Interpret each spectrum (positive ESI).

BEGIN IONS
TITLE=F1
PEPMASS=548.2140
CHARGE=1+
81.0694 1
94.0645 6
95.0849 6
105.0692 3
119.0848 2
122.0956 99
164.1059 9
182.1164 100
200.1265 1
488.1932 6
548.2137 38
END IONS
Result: By mass alone: 164.1059 C10H14NO+, 122.0956 C8H12N+, 95.0849 C7H11+, 94.0645 C6H8N+. Formula candidates: C20H38NO16+ (100% of fragment height); C24H40NO9P2+ (100% of fragment height); C33H30N3O5+ (100% of fragment height). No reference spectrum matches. It comes off at 412 s.

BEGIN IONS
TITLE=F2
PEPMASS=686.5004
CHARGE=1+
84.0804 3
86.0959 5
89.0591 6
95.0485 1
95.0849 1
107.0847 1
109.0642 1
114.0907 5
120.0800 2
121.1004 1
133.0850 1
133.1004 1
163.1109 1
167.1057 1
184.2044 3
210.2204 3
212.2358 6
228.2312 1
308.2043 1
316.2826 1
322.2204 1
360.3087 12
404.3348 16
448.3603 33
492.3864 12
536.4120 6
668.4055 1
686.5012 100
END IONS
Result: Ion formula probably C34H72NO12+. Confidence 0.56. It comes off at 413 s.
Fragment ions: 686.5012 C34H72NO12+ (precursor) | 536.4120 C28H58NO8+ | 492.3864 C26H54NO7+ | 448.3603 C24H50NO6+ | 404.3348 C22H46NO5+ | 360.3087 C20H42NO4+ | 212.2358 C14H30N+ | 210.2204 C14H28N+ | 184.2044 C12H26N+ | 120.0800 C8H10N+ | 114.0907 C6H12NO+ | 89.0591 C4H9O2+ | 86.0959 C5H12N+ | 84.0804 C5H10N+
Candidates for C34H71NO12 [M+H]+, with the chance of each: 13% CCCCCCCCCCN(CCOCCOCCOCCOCCOCCO)CCOCCOCCOCCOCCOCCO (in silico) | 87% other

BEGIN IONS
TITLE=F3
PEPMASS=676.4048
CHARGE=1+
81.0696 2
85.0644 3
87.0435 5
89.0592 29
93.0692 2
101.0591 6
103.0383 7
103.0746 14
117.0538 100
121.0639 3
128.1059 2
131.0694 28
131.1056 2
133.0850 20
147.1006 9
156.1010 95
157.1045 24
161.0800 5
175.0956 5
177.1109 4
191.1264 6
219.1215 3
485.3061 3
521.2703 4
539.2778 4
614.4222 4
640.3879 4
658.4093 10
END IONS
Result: By mass alone: 156.1010 C8H14NO2+, 147.1006 C7H15O3+, 133.0850 C6H13O3+, 131.0694 C6H11O3+, 117.0538 C5H9O3+, 103.0746 C5H11O2+, 103.0383 C4H7O3+, 101.0591 C5H9O2+, 89.0592 C4H9O2+, 87.0435 C4H7O2+. No formula scored well. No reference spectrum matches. It comes off at 413 s.

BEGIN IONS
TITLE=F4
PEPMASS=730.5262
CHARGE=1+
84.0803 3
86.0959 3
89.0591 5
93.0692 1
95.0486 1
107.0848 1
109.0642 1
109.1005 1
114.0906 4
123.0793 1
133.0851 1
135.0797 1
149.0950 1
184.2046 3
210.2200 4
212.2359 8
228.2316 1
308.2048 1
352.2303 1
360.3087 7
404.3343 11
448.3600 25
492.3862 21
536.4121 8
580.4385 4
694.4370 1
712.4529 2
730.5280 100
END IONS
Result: Ion formula probably C36H76NO13+. Confidence 0.55. It comes off at 415 s.
Fragment ions: 730.5280 C36H76NO13+ (precursor) | 580.4385 C30H62NO9+ | 536.4121 C28H58NO8+ | 492.3862 C26H54NO7+ | 448.3600 C24H50NO6+ | 404.3343 C22H46NO5+ | 360.3087 C20H42NO4+ | 212.2359 C14H30N+ | 210.2200 C14H28N+ | 184.2046 C12H26N+ | 135.0797 C9H11O+ | 114.0906 C6H12NO+ | 89.0591 C4H9O2+ | 86.0959 C5H12N+ | 84.0803 C5H10N+

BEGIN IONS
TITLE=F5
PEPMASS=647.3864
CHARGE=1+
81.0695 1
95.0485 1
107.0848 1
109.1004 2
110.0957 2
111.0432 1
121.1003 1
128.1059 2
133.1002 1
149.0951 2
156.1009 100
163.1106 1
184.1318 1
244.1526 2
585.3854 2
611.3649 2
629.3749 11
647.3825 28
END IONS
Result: Mass differences fit H2O to 629.3749. Formula candidates: C35H55N2O9+ (100% of fragment height). If right, neutral C35H54N2O9, [M+H]+. Assuming C35H55N2O9+: fragments: 629.3749 C35H53N2O8+, 156.1009 C8H14NO2+. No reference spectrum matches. It comes off at 415 s.

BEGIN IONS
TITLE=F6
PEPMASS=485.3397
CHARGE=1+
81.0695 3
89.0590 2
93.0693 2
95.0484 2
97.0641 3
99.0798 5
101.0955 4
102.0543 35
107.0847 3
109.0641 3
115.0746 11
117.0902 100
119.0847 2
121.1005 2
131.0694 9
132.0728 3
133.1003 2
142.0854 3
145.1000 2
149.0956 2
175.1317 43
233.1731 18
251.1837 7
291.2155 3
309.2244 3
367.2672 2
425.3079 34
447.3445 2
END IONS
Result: Ion formula probably C22H49N2O9+. Confidence 0.53. It comes off at 417 s.
Fragment ions: 425.3079 C21H45O8+ loss of CH4N2O | 251.1837 C12H27O5+ | 233.1731 C12H25O4+ | 175.1317 C9H19O3+ | 131.0694 C6H11O3+ | 117.0902 C6H13O2+ | 115.0746 C6H11O2+ | 102.0543 C4H8NO2+ | 99.0798 C6H11O+

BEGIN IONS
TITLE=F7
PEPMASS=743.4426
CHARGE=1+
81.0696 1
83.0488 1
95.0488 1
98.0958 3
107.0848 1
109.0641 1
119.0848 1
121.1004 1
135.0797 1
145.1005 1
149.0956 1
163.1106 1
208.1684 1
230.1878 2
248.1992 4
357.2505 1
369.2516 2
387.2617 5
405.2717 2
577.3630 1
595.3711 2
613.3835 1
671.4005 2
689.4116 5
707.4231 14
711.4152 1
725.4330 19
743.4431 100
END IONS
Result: Mass differences fit H2O to 725.4330, 2 H2O to 707.4231, 3 H2O to 689.4116. Formula candidates: C41H63N2O10+ (96% of fragment height). If right, neutral C41H62N2O10, [M+H]+. Assuming C41H63N2O10+: assigned ions: 725.4330 C41H61N2O9+, 711.4152 C40H59N2O9+, 707.4231 C41H59N2O8+, 689.4116 C41H57N2O7+, 671.4005 C41H55N2O6+, 613.3835 C40H53O5+, 595.3711 C35H51N2O6+, 577.3630 C40H49O3+, 405.2717 C23H37N2O4+, 387.2617 C23H35N2O3+, 369.2516 C23H33N2O2+, 357.2505 C22H33N2O2+, 248.1992 C16H26NO+, 230.1878 C16H24N+, 208.1684 C13H22NO+, 163.1106 C11H15O+, 149.0956 C10H13O+, 145.1005 C11H13+, 135.0797 C9H11O+, 121.1004 C9H13+, 119.0848 C9H11+, 109.0641 C7H9O+, 107.0848 C8H11+, 98.0958 C6H12N+, 95.0488 C6H7O+, 81.0696 C6H9+. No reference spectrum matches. It comes off at 417 s.

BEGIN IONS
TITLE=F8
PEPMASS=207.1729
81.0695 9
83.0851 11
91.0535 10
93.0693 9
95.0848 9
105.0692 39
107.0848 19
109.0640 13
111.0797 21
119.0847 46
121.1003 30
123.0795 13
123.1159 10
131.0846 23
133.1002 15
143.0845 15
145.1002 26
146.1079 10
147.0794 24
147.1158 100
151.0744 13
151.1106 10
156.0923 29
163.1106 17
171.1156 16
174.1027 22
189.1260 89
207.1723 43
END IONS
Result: Ion C14H23O+, likely [M+H]+ of C14H22O; structure open. Confidence 0.78. It comes off at 419 s.
Fragment ions: 207.1723 C14H23O+ (precursor) | 163.1106 C11H15O+ loss of C3H8 | 151.1106 C10H15O+ loss of C4H8 | 147.1158 C11H15+ loss of C3H8O | 145.1002 C11H13+ loss of C3H10O | 133.1002 C10H13+ loss of C4H10O | 123.1159 C9H15+ loss of C5H8O | 123.0795 C8H11O+ loss of C6H12 | 121.1003 C9H13+ loss of C5H10O | 119.0847 C9H11+ loss of C5H12O | 111.0797 C7H11O+ loss of C7H12 | 109.0640 C7H9O+ loss of C7H14 | 107.0848 C8H11+ | 105.0692 C8H9+ | 95.0848 C7H11+ | 93.0693 C7H9+ | 91.0535 C7H7+ | 83.0851 C6H11+ | 81.0695 C6H9+

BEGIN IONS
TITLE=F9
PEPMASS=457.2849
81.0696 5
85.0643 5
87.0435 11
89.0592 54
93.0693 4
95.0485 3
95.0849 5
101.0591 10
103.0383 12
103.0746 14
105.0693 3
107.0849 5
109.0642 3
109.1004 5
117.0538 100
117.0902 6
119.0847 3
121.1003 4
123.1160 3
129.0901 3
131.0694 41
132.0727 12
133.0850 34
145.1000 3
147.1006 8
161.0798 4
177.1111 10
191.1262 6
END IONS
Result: By mass alone: 147.1006 C7H15O3+, 133.0850 C6H13O3+, 131.0694 C6H11O3+, 117.0902 C6H13O2+, 117.0538 C5H9O3+, 103.0746 C5H11O2+, 103.0383 C4H7O3+, 101.0591 C5H9O2+, 95.0849 C7H11+, 89.0592 C4H9O2+, 87.0435 C4H7O2+. No formula scored well. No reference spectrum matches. It comes off at 423 s.

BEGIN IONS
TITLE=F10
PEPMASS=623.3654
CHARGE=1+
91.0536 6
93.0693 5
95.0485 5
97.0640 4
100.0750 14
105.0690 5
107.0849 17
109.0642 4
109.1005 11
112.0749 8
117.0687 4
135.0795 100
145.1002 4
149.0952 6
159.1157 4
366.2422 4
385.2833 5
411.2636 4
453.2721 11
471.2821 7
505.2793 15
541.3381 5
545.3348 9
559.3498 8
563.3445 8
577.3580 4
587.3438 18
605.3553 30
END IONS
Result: Ion formula probably C36H51N2O7+. Confidence 0.50. It comes off at 424 s.
Fragment ions: 605.3553 C36H49N2O6+ loss of H2O | 587.3438 C36H47N2O5+ loss of 2 H2O | 577.3580 C35H49N2O5+ loss of CH2O2 | 563.3445 C34H47N2O5+ loss of C2H4O2 | 559.3498 C35H47N2O4+ loss of CH2O2 + H2O | 545.3348 C34H45N2O4+ loss of C2H6O3 | 541.3381 C35H45N2O3+ loss of CH6O4 | 505.2793 C31H39NO5+• | 471.2821 C27H39N2O5+ | 453.2721 C27H37N2O4+ | 385.2833 C24H37N2O2+ | 159.1157 C12H15+ | 149.0952 C10H13O+ | 145.1002 C11H13+ | 135.0795 C9H11O+ | 117.0687 C9H9+ | 112.0749 C6H10NO+ | 109.1005 C8H13+ | 109.0642 C7H9O+ | 107.0849 C8H11+ | 105.0690 C8H9+ | 100.0750 C5H10NO+ | 97.0640 C6H9O+ | 95.0485 C6H7O+ | 93.0693 C7H9+ | 91.0536 C7H7+

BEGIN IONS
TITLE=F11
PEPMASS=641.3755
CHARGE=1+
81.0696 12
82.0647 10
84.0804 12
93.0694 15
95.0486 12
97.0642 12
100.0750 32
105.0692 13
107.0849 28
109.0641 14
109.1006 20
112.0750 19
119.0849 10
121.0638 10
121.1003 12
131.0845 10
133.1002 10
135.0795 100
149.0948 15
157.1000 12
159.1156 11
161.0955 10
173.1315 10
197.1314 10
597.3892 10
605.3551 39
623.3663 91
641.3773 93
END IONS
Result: Mass differences fit H2O to 623.3663, 2 H2O to 605.3551. Formula candidates: C36H53N2O8+ (96% of fragment height). If right, neutral C36H52N2O8, [M+H]+. Assuming C36H53N2O8+: fragment formulas: 623.3663 C36H51N2O7+, 605.3551 C36H49N2O6+, 197.1314 C15H17+, 173.1315 C13H17+, 161.0955 C11H13O+, 159.1156 C12H15+, 157.1000 C12H13+, 149.0948 C10H13O+, 135.0795 C9H11O+, 133.1002 C10H13+, 131.0845 C10H11+, 121.1003 C9H13+, 121.0638 C8H9O+, 119.0849 C9H11+, 112.0750 C6H10NO+, 109.1006 C8H13+, 109.0641 C7H9O+, 107.0849 C8H11+, 105.0692 C8H9+, 100.0750 C5H10NO+, 97.0642 C6H9O+, 95.0486 C6H7O+, 93.0694 C7H9+, 84.0804 C5H10N+, 82.0647 C5H8N+, 81.0696 C6H9+. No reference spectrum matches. It comes off at 429 s.

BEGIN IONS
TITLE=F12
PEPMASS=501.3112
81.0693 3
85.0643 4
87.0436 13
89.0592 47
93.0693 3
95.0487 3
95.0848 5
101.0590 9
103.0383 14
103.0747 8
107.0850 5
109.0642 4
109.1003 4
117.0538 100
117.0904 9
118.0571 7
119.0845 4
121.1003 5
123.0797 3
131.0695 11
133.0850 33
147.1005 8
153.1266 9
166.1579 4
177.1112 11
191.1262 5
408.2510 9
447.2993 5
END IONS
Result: By mass alone: 153.1266 C10H17O+, 147.1005 C7H15O3+, 133.0850 C6H13O3+, 131.0695 C6H11O3+, 117.0904 C6H13O2+, 117.0538 C5H9O3+, 107.0850 C8H11+, 103.0747 C5H11O2+, 103.0383 C4H7O3+, 101.0590 C5H9O2+, 89.0592 C4H9O2+, 87.0436 C4H7O2+. No formula scored well. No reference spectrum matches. It comes off at 429 s.

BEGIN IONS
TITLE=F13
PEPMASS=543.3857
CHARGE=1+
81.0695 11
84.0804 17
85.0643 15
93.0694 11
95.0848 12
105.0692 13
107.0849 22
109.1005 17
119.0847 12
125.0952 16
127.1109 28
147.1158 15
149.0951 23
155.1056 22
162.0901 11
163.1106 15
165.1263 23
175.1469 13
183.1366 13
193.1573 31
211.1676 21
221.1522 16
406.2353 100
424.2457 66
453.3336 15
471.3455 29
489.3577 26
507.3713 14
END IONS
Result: By mass alone: 165.1263 C11H17O+, 163.1106 C11H15O+, 155.1056 C9H15O2+, 149.0951 C10H13O+, 147.1158 C11H15+, 127.1109 C8H15O+, 125.0952 C8H13O+, 119.0847 C9H11+, 109.1005 C8H13+, 107.0849 C8H11+, 105.0692 C8H9+, 95.0848 C7H11+, 93.0694 C7H9+, 85.0643 C5H9O+, 84.0804 C5H10N+, 81.0695 C6H9+. No formula scored well. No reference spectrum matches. It comes off at 430 s.

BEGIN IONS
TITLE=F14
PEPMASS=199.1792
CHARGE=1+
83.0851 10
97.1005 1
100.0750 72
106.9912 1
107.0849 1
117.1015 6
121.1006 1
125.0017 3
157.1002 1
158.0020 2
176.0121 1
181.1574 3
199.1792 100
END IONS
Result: Ion C11H23N2O+, likely [M+H]+ of C11H22N2O; structure open. Confidence 0.77. It comes off at 430 s.
Fragment ions: 199.1792 C11H23N2O+ (precursor) | 117.1015 C5H13N2O+ loss of C6H10 | 100.0750 C5H10NO+ loss of C6H13N | 83.0851 C6H11+

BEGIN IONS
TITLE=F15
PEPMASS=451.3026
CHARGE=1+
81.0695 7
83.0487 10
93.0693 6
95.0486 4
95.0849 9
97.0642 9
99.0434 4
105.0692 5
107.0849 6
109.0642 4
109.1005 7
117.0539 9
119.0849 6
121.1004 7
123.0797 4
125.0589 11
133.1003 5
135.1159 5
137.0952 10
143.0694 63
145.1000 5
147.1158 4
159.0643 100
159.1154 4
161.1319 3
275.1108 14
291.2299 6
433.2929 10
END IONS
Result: Composition C26H43O6+; not identified further. This scan alone may not settle the call. Confidence 0.95. It comes off at 432 s.
Fragment ions: 433.2929 C26H41O5+ loss of H2O | 291.2299 C19H31O2+ | 159.1154 C12H15+ | 159.0643 C7H11O4+ | 145.1000 C11H13+ | 143.0694 C7H11O3+ | 137.0952 C9H13O+ | 135.1159 C10H15+ | 133.1003 C10H13+ | 125.0589 C7H9O2+ | 121.1004 C9H13+ | 119.0849 C9H11+ | 117.0539 C5H9O3+ | 109.1005 C8H13+ | 107.0849 C8H11+ | 105.0692 C8H9+ | 97.0642 C6H9O+ | 95.0849 C7H11+ | 93.0693 C7H9+ | 83.0487 C5H7O+ | 81.0695 C6H9+

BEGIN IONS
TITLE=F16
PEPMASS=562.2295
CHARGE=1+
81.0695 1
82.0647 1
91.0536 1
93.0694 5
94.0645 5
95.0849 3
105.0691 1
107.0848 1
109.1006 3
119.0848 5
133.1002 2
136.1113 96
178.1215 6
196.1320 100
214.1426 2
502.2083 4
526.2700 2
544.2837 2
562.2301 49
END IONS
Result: By mass alone: 136.1113 C9H14N+, 94.0645 C6H8N+, 93.0694 C7H9+. Formula candidates: C21H40NO16+ (94% of fragment height); C34H32N3O5+ (94% of fragment height). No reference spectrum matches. It comes off at 433 s.

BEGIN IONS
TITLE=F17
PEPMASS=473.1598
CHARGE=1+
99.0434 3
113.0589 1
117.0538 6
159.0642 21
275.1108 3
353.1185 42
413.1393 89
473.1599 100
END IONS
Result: [M+Na]+ of C19H30O12; a weak lead is CC(=O)OCC(COC(C)=O)OCC(COC(COC(C)=O)COC(C)=O)OC(C)=O or something close to it. Confidence 0.51. It comes off at 434 s.
Fragment ions: 473.1599 C19H30NaO12+ (precursor) | 413.1393 C17H26NaO10+ loss of C2H4O2 | 353.1185 C15H22NaO8+ | 159.0642 C7H11O4+ | 117.0538 C5H9O3+
Candidates for C19H30O12 [M+Na]+, with the chance of each: 23% CC(=O)OCC(COC(C)=O)OCC(COC(COC(C)=O)COC(C)=O)OC(C)=O | 12% CC(=O)OCC(COCC(COC(C)=O)OC(COC(C)=O)COC(C)=O)OC(C)=O | 3% CC(=O)OCC(COCC(COCC(COC(C)=O)OC(C)=O)OC(C)=O)OC(C)=O (in silico) | 3% CC(=O)OCC(COCC(COC(C)=O)OC(C)=O)OCC(COC(C)=O)OC(C)=O (in silico) | 59% other

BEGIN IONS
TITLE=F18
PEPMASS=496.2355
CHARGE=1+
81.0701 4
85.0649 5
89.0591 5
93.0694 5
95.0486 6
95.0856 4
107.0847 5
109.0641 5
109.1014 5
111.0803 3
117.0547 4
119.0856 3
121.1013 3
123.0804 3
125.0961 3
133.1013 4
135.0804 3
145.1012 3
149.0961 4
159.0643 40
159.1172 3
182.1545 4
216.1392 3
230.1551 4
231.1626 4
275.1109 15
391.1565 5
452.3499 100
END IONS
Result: Ion C21H38NO12+, likely [M+NH4]+ of C21H34O12; structure open. It comes off at 434 s.

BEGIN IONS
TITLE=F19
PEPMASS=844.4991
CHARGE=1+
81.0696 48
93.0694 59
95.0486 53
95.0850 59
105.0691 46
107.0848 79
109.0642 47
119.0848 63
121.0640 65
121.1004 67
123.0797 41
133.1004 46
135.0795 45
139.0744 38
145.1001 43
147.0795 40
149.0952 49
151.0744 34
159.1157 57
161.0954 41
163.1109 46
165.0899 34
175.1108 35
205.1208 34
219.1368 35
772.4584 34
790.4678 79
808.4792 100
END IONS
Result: Mass differences fit 2 H2O to 808.4792, 3 H2O to 790.4678. By mass alone: 165.0899 C10H13O2+, 163.1109 C11H15O+, 159.1157 C12H15+, 151.0744 C9H11O2+, 149.0952 C10H13O+, 145.1001 C11H13+, 139.0744 C8H11O2+, 135.0795 C9H11O+, 133.1004 C10H13+, 123.0797 C8H11O+, 121.1004 C9H13+, 121.0640 C8H9O+, 119.0848 C9H11+, 109.0642 C7H9O+, 107.0848 C8H11+, 105.0691 C8H9+, 95.0850 C7H11+, 95.0486 C6H7O+, 93.0694 C7H9+, 81.0696 C6H9+. No formula scored well. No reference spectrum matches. It comes off at 434 s.

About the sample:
Source given for the study: environmental samples
Mass spectrometer: Q Exactive
Material: sea spray aerosol
Time: time point B
Bloom: 2
Setting: BEAST 2018 mesocosm experiment
Data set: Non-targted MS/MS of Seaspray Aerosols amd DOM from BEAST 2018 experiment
